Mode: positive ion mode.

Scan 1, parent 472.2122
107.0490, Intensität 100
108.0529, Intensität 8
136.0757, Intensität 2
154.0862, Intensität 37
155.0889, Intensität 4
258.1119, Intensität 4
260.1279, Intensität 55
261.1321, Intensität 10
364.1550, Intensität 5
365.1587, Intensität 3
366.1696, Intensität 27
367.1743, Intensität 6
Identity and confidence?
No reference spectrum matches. Candidate ion formulas, none certain: C21H34N3O7S+ 0.10. By mass alone: 154.0862 C8H12NO2+, 107.0490 C7H7O+. It comes off at 4.0 min.

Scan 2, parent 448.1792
107.0490, Intensität 20 "C7H7O+"
167.0699, Intensität 6 "C9H11O3+"
195.0654, Intensität 6 "C10H11O4+"
207.0118, Intensität 6 "C10H7O3S+"
210.0348, Intensität 11 "C10H10O3S+•"
223.0422, Intensität 9 "C11H11O3S+"
239.0370, Intensität 10 "C11H11O4S+"
251.0375, Intensität 53 "C12H11O4S+"
252.0413, Intensität 7
259.0963, Intensität 6 "C15H15O4+"
281.0487, Intensität 21 "C13H13O5S+"
282.0544, Intensität 11 "C13H14O5S+•"
283.0632, Intensität 100 "C13H15O5S+"
284.0673, Intensität 13
389.1052, Intensität 86 "C20H21O6S+"
390.1095, Intensität 22
391.1051, Intensität 6
448.1793, Intensität 6 "C23H30NO6S+ (precursor)"
Identity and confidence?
Best ion formula, uncertain: C23H30NO6S+. Estimated probability 0.66. It comes off at 4.3 min.
Chance of each structure for C23H30NO6S [M]+: COc1cc(C=C(SCc2ccc(O)cc2)C(=O)OCC[N+](C)(C)C)cc(OC)c1O (in silico): 0.15 | other: 0.85

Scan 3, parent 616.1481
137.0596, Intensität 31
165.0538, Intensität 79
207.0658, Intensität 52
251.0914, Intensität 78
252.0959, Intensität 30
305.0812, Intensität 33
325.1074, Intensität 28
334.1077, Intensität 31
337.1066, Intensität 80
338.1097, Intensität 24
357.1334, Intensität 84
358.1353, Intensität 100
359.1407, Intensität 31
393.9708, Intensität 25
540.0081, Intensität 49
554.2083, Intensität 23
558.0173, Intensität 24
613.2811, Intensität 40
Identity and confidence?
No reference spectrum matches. Formula: undetermined. It comes off at 4.3 min.

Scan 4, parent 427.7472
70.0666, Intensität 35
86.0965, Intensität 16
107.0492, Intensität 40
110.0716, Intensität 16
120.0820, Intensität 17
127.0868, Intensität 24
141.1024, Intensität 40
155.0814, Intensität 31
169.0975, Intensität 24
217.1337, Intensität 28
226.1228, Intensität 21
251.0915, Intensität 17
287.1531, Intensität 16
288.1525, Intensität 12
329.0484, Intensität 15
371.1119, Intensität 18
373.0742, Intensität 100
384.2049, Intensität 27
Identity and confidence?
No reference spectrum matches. Formula: undetermined. By mass alone: 155.0814 C7H11N2O2+, 141.1024 C7H13N2O+, 127.0868 C6H11N2O+, 107.0492 C7H7O+, 86.0965 C5H12N+. Commonly read as 86.0965 (leucine or isoleucine immonium), though other structures fit. It comes off at 4.1 min.

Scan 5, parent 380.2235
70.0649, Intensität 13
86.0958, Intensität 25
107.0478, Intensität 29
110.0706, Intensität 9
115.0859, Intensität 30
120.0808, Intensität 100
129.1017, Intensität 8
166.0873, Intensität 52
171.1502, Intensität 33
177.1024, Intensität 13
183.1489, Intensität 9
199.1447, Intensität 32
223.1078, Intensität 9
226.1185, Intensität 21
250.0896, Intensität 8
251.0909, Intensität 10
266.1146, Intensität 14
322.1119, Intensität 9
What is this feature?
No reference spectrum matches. Formula: undetermined. By mass alone: 120.0808 C8H10N+, 115.0859 C5H11N2O+, 110.0706 C5H8N3+, 86.0958 C5H12N+, 70.0649 C4H8N+. Commonly read as 120.0808 (phenylalanine immonium), 86.0958 (leucine or isoleucine immonium), though other structures fit. It comes off at 4.3 min.

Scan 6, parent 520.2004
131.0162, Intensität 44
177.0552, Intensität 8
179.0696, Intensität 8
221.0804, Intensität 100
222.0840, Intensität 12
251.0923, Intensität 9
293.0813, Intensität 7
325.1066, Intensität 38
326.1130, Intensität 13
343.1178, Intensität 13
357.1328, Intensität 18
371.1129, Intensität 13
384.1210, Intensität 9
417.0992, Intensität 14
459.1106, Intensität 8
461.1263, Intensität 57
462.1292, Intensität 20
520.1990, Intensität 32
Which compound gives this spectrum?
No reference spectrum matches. Candidate ion formulas, none certain: C26H34NO8S+ 0.18. Mass differences fit C3H9N to 461.1263. It comes off at 4.2 min.

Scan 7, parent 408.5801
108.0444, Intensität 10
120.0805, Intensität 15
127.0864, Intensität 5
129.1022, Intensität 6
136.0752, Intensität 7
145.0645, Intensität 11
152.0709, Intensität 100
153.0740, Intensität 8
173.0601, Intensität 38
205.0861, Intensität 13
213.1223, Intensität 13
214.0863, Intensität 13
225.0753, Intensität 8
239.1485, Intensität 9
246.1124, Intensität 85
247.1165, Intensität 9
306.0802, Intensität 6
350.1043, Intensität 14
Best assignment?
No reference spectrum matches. Formula: undetermined. By mass alone: 152.0709 C8H10NO2+, 129.1022 C6H13N2O+, 127.0864 C6H11N2O+, 120.0805 C8H10N+, 108.0444 C6H6NO+. It comes off at 4.0 min.

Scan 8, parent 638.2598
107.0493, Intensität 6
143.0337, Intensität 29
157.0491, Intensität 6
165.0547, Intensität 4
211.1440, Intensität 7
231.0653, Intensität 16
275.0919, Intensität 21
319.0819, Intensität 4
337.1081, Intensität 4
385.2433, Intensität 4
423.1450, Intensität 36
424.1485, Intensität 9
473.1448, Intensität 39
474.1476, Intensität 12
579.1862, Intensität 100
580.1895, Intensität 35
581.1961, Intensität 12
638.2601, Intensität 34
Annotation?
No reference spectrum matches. Formula: undetermined. Mass differences fit C3H9N to 579.1862. By mass alone: 107.0493 C7H7O+. It comes off at 4.1 min.

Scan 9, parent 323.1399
107.0493, Intensität 81 "C7H7O+"
108.0520, Intensität 14
110.0698, Intensität 6
130.0648, Intensität 7 "C9H8N+"
144.0803, Intensität 100 "C10H10N+"
145.0849, Intensität 23
159.0943, Intensität 6
166.0876, Intensität 6
171.0903, Intensität 10
217.0966, Intensität 8 "C12H13N2O2+"
221.0825, Intensität 11 "C15H11NO+•"
228.0733, Intensität 5
234.0928, Intensität 6
235.0956, Intensität 6
235.1352, Intensität 5
240.0968, Intensität 5
248.1055, Intensität 6 "C17H14NO+"
306.1100, Intensität 6
What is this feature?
Ion C19H19N2O3+, likely [M+H]+ of C19H18N2O3; structure open. Estimated probability 0.81. It comes off at 4.3 min.
Chance of each structure for C19H18N2O3 [M+H]+: O=C(O)C1Cc2c([nH]c3ccccc23)CN1Cc1ccc(O)cc1: 0.18 | O=C(OCc1ccc(O)cc1)C1NCCc2c1[nH]c1ccccc21: 0.06 | other: 0.76

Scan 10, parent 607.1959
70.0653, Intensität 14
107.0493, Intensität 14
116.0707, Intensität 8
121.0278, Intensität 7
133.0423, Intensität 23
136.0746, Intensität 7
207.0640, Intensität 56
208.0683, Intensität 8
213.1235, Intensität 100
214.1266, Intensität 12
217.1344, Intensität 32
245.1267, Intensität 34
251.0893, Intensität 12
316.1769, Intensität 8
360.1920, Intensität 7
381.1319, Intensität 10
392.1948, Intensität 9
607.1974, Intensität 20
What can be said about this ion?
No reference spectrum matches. Candidate ion formulas, none certain: C28H35N2O11S+ 0.13. By mass alone: 116.0707 C5H10NO2+, 107.0493 C7H7O+, 70.0653 C4H8N+. It comes off at 4.2 min.

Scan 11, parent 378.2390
69.0705, Intensität 2
72.0811, Intensität 28 "C4H10N+"
86.0964, Intensität 100 "C5H12N+"
87.0994, Intensität 4
107.0504, Intensität 4
110.0706, Intensität 4
120.0805, Intensität 33 "C8H10N+"
121.0831, Intensität 2
149.0606, Intensität 2
166.0864, Intensität 15 "C9H12NO2+"
172.1157, Intensität 2
176.1069, Intensität 4 "C11H14NO+"
185.1645, Intensität 85 "C10H21N2O+"
186.1663, Intensität 7
213.1588, Intensität 10 "C11H21N2O2+"
217.1361, Intensität 4
251.0920, Intensität 3
279.1706, Intensität 9 "C15H23N2O3+"
Which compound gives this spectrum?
[M+H]+ of C20H31N3O4; a weak lead is Val-Ile-Phe, CCC(C)C(NC(=O)C(N)C(C)C)C(=O)NC(Cc1ccccc1)C(=O)O or something close to it. Likely class: Polypeptides. Estimated probability 0.52. It comes off at 4.0 min.
Chance of each structure for C20H31N3O4 [M+H]+: Val-Leu-Phe, CC(C)CC(NC(=O)C(N)C(C)C)C(=O)NC(Cc1ccccc1)C(=O)O: 0.19 | Val-Ile-Phe, CCC(C)C(NC(=O)C(N)C(C)C)C(=O)NC(Cc1ccccc1)C(=O)O: 0.08 | other: 0.73

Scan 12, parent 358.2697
86.0966, Intensität 100 "C5H12N+"
87.0985, Intensität 4
107.0493, Intensität 21 "C7H7O+"
110.0706, Intensität 5 "C5H8N3+"
129.1000, Intensität 3
131.0517, Intensität 3
137.0597, Intensität 3
167.0704, Intensität 3
186.0909, Intensität 3
197.0292, Intensität 3
199.1797, Intensität 46 "C11H23N2O+"
214.0856, Intensität 24
215.0899, Intensität 4
222.0936, Intensität 3
227.1743, Intensität 6 "C12H23N2O2+"
236.1050, Intensität 4
245.1885, Intensität 6
300.1227, Intensität 5
Annotation?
Ion C18H36N3O4+, likely [M+H]+ of C18H35N3O4; structure open. Estimated probability 0.93. It comes off at 4.0 min.
Chance of each structure for C18H35N3O4 [M+H]+: Leu-leu-leu, CC(C)CC(N)C(=O)NC(CC(C)C)C(=O)NC(CC(C)C)C(=O)O: 0.15 | Ile-Ile-Ile, CCC(C)C(N)C(=O)NC(C(=O)NC(C(=O)O)C(C)CC)C(C)CC: 0.04 | other: 0.81

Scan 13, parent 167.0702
65.0397, Intensität 64
84.9602, Intensität 35
93.0333, Intensität 100 "C6H5O+"
94.0383, Intensität 4
102.9669, Intensität 3
110.0359, Intensität 5
111.0443, Intensität 33 "C6H7O2+"
Which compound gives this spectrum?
Likely 3-Ethoxy-4-hydroxybenzaldehyde, CCOc1cc(C=O)ccc1O (C9H10O3, [M+H]+). Likely class: Organooxygen compounds. Estimated probability 0.80. It comes off at 4.1 min.
Chance of each structure for C9H10O3 [M+H]+: 3-Ethoxy-4-hydroxybenzaldehyde, CCOc1cc(C=O)ccc1O: 0.80 | other: 0.20

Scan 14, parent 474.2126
86.0961, Intensität 3
107.0491, Intensität 7 "C7H7O+"
130.0497, Intensität 2
135.0442, Intensität 3
145.0289, Intensität 5 "C9H5O2+"
148.0518, Intensität 3
151.0396, Intensität 15 "C8H7O3+"
177.0537, Intensität 14 "C10H9O3+"
192.0406, Intensität 4
220.0722, Intensität 4
221.0811, Intensität 100 "C12H13O4+"
222.0833, Intensität 13
251.0912, Intensität 2
385.1272, Intensität 5 "C21H21O7+"
413.1231, Intensität 6
415.1384, Intensität 42 "C22H23O8+"
416.1436, Intensität 13
474.2071, Intensität 2 "C25H32NO8+ (precursor)"
Best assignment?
Best ion formula, uncertain: C25H32NO8+. Estimated probability 0.84. It comes off at 4.0 min.

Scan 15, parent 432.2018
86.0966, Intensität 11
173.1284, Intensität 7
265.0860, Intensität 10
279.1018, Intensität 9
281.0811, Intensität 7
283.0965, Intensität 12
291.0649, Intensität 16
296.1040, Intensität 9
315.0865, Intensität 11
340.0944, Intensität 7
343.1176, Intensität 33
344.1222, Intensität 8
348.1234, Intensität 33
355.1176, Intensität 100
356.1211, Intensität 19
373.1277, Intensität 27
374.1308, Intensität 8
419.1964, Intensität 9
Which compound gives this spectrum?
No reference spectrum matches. Formula: undetermined. Mass differences fit C3H9N to 373.1277. By mass alone: 173.1284 C8H17N2O2+, 86.0966 C5H12N+. It comes off at 3.9 min.

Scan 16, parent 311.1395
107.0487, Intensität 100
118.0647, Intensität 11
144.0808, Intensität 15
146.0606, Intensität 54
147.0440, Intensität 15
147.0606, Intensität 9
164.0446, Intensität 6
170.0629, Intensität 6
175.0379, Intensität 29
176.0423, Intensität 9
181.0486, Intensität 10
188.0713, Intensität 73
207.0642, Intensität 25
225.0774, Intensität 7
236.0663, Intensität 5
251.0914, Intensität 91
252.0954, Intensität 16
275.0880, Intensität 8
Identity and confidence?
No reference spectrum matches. Formula: undetermined. By mass alone: 144.0808 C10H10N+, 118.0647 C8H8N+. It comes off at 4.1 min.

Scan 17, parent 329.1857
107.0494, Intensität 17 "C7H7O+"
120.0443, Intensität 23 "C7H6NO+"
164.0704, Intensität 65 "C9H10NO2+"
165.0732, Intensität 5
226.0861, Intensität 6 "C14H12NO2+"
270.1125, Intensität 100 "C16H16NO3+"
271.1157, Intensität 14
Best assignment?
Ion C19H25N2O3+, likely [M]+ of C19H25N2O3; structure open. Likely class: Benzene and substituted derivatives. Estimated probability 0.87. It comes off at 4.0 min.
Chance of each structure for C19H25N2O3 [M]+: C[N+](C)(C)CCOC(=O)c1ccc(NCc2ccccc2O)cc1 (in silico): 0.21 | other: 0.79

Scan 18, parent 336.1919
69.0694, Intensität 9 "C5H9+"
70.0640, Intensität 13
72.0812, Intensität 10 "C4H10N+"
86.0968, Intensität 63 "C5H12N+"
107.0493, Intensität 25 "C7H7O+"
110.0701, Intensität 15
115.0881, Intensität 8
116.0707, Intensität 24 "C5H10NO2+"
120.0807, Intensität 100 "C8H10N+"
121.0861, Intensität 11
129.1020, Intensität 19 "C6H13N2O+"
166.0863, Intensität 46 "C9H12NO2+"
177.1026, Intensität 15 "C10H13N2O+"
220.1178, Intensität 8
223.1063, Intensität 10
231.0633, Intensität 9
275.0915, Intensität 17
323.1342, Intensität 10
What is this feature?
Ion C17H26N3O4+, likely [M+H]+ of C17H25N3O4; structure open. Estimated probability 0.88. It comes off at 3.8 min.
Chance of each structure for C17H25N3O4 [M+H]+: Leu-Gly-Phe, CC(C)CC(N)C(=O)NCC(=O)NC(Cc1ccccc1)C(=O)O: 0.34 | Gly-Leu-Phe, CC(C)CC(NC(=O)CN)C(=O)NC(Cc1ccccc1)C(=O)O: 0.23 | Ile-Gly-Phe, CCC(C)C(N)C(=O)NCC(=O)NC(Cc1ccccc1)C(=O)O: 0.07 | other: 0.36

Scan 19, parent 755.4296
185.1651, Intensität 9 "C10H21N2O+"
198.1231, Intensität 7 "C9H16N3O2+"
213.1597, Intensität 8 "C11H21N2O2+"
221.0807, Intensität 6 "C12H13O4+"
226.1184, Intensität 34 "C10H16N3O3+"
227.1210, Intensität 5
283.1409, Intensität 5
299.1725, Intensität 7
300.1562, Intensität 5
317.1839, Intensität 10 "C14H21N8O+"
337.1516, Intensität 12
342.2018, Intensität 5
394.1703, Intensität 4
397.2077, Intensität 9
414.2345, Intensität 100
415.2373, Intensität 24
543.2778, Intensität 9
755.4298, Intensität 18 "C34H59N8O11+ (precursor)"
Best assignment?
[M+H]+ of C34H58N8O11; a weak lead is CCC(C)C(NC(=O)C(N)C(C)C)C(=O)NC(CCC(=O)O)C(=O)N1CCCC1C(=O)NC(CCC(N)=O)C(=O)NCC(=O)NC(CC(C)C)C(=O)O or something close to it. Estimated probability 0.51. It comes off at 3.9 min.
Chance of each structure for C34H58N8O11 [M+H]+: CCC(C)C(NC(=O)C(N)C(C)C)C(=O)NC(CCC(=O)O)C(=O)N1CCCC1C(=O)NC(CCC(N)=O)C(=O)NCC(=O)NC(CC(C)C)C(=O)O: 0.20 | other: 0.80

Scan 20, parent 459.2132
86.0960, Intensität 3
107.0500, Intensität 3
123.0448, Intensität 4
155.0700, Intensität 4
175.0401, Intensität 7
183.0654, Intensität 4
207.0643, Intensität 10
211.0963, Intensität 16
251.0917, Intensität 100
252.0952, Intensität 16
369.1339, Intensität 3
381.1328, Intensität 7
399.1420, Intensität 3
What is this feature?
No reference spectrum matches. Candidate ion formulas, none certain: C24H31N2O7+ 0.58. Top candidate: [M+H]+ of C24H30N2O7. Under C24H31N2O7+: fragments: 381.1328 C22H21O6+, 251.0917 C13H15O5+, 211.0963 C11H15O4+, 207.0643 C11H11O4+, 155.0700 C8H11O3+. It comes off at 4.3 min.

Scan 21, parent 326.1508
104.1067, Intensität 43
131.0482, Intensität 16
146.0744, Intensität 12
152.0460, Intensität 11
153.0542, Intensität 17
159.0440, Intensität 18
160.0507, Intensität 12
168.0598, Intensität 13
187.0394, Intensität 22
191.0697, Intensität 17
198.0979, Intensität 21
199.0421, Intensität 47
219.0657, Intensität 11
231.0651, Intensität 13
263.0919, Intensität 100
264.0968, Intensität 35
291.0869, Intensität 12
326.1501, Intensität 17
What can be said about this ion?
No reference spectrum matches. Formula: undetermined. By mass alone: 104.1067 C5H14NO+. Commonly read as 104.1067 (choline), though other structures fit. It comes off at 3.9 min.

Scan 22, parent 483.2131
107.0485, Intensität 8 "C7H7O+"
207.0653, Intensität 4 "C11H11O4+"
251.0913, Intensität 100 "C13H15O5+"
252.0940, Intensität 13
272.0412, Intensität 4
310.1642, Intensität 10 "C16H24NO5+"
311.1672, Intensität 3
427.1363, Intensität 3
483.2164, Intensität 2 "C26H31N2O7+ (precursor)"
Identity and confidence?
Ion C26H31N2O7+, likely [M+H]+ of C26H30N2O7; structure open. Estimated probability 0.70. It comes off at 4.4 min.
Chance of each structure for C26H30N2O7 [M+H]+: CCOC(=O)C(Cc1c[nH]c2ccccc12)NC(=O)CC1(c2oc(C)cc(=O)c2O)CCOCC1 (in silico): 0.15 | other: 0.85

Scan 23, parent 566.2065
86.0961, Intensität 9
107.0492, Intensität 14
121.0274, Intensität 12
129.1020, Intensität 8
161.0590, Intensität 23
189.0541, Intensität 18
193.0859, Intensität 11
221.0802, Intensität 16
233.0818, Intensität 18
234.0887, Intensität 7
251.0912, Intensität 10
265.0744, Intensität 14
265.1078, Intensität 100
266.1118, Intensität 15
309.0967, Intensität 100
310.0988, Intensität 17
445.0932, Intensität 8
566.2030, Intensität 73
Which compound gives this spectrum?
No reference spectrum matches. Formula: undetermined. By mass alone: 107.0492 C7H7O+, 86.0961 C5H12N+. It comes off at 4.3 min.

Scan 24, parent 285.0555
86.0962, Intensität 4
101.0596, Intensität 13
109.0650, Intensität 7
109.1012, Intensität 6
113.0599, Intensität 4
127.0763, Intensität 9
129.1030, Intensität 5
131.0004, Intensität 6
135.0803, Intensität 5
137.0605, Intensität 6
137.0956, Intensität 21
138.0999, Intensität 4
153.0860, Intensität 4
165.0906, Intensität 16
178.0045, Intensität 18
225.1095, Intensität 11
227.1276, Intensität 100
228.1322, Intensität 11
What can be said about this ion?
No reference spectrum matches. Formula: undetermined. By mass alone: 109.0650 C7H9O+, 101.0596 C5H9O2+. It comes off at 3.8 min.

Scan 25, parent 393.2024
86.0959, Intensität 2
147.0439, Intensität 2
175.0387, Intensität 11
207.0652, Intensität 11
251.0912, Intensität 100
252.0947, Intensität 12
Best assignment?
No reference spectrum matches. Formula: undetermined. It comes off at 4.2 min.

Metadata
Source given for the study: food metagenome
MS platform: maXis
Preparation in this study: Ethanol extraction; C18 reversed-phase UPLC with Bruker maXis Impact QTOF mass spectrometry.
Material: food
Extract: ethanol
Method: C18 RP-UPLC, Bruker maXis Impact QTOF
Title: ONR - Human Diet - QTOF
Keywords: food
Accession: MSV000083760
